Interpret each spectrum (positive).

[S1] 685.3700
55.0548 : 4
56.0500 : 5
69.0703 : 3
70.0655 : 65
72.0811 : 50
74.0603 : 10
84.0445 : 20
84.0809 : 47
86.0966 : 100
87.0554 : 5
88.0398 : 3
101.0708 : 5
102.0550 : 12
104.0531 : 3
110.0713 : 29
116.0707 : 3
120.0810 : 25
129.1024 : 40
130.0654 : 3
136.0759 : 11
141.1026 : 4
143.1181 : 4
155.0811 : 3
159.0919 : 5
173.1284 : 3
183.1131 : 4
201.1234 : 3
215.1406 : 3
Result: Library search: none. Formula candidates: C37H53N2O10+ (score 0.17, explains 93%). Fragments with one fitting formula: 159.0919 C10H11N2+, 136.0759 C8H10NO+, 120.0810 C8H10N+, 110.0713 C5H8N3+, 102.0550 C4H8NO2+, 86.0966 C5H12N+, 84.0809 C5H10N+, 84.0445 C4H6NO+, 74.0603 C3H8NO+, 72.0811 C4H10N+, 70.0655 C4H8N+, 56.0500 C3H6N+. Observed at 241 s.

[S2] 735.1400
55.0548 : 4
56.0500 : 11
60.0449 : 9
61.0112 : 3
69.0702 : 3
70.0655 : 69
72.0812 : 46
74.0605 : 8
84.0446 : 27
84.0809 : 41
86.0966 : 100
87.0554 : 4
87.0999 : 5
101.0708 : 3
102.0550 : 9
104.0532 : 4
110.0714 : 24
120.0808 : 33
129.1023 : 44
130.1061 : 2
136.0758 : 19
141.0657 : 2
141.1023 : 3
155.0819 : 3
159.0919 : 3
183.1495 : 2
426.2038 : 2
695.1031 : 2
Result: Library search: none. No formula scored well. Fragments with one fitting formula: 136.0758 C8H10NO+, 120.0808 C8H10N+, 110.0714 C5H8N3+, 102.0550 C4H8NO2+, 86.0966 C5H12N+, 84.0809 C5H10N+, 84.0446 C4H6NO+, 74.0605 C3H8NO+, 72.0812 C4H10N+, 70.0655 C4H8N+, 60.0449 C2H6NO+, 56.0500 C3H6N+. Observed at 249 s.

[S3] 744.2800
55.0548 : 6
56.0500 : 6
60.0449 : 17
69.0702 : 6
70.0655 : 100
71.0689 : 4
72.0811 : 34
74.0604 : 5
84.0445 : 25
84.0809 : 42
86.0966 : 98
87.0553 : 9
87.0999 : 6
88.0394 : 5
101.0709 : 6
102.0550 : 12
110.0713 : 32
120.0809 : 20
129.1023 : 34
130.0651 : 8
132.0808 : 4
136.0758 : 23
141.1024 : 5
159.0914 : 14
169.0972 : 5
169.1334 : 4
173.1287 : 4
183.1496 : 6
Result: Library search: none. No formula scored well. Fragments with one fitting formula: 159.0914 C10H11N2+, 136.0758 C8H10NO+, 130.0651 C9H8N+, 120.0809 C8H10N+, 110.0713 C5H8N3+, 102.0550 C4H8NO2+, 101.0709 C4H9N2O+, 87.0553 C3H7N2O+, 86.0966 C5H12N+, 84.0809 C5H10N+, 84.0445 C4H6NO+, 74.0604 C3H8NO+, 72.0811 C4H10N+, 70.0655 C4H8N+, 69.0702 C5H9+, 60.0449 C2H6NO+, 56.0500 C3H6N+, 55.0548 C4H7+. Observed at 267 s.

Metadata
Source: Mus musculus
Mass spectrometer: Q Exactive
Preparation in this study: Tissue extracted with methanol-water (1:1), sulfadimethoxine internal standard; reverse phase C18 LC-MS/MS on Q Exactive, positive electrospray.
Run details: method: reverse phase C18, positive ESI, Q Exactive; extract: methanol-water (1:1); material: caecum
Project: ABX 3D Mouse Plates 1-16
Tags: 3DMouse
Repository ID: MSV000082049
